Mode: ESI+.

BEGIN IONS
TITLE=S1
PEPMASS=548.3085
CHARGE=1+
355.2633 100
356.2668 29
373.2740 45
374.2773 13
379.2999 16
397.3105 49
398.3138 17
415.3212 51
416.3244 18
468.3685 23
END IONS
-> No formula scored well. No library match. Elutes at 3.8 min.

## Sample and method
Organism: Mus musculus
MS platform: Q-Exactive
Preparation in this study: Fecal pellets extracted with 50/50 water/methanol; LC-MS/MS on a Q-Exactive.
Run details: setting: On counter; extract: 50/50 water/methanol; material: feces; time: collection 11; dose: 8 weeks; medium: high-fat diet; treatment: room air control; genotype: LDLR knockout; cage: 4; latitude and longitude as deposited: 32.84 N, 117.26 W
Dataset: Mouse Fecal Metabolites
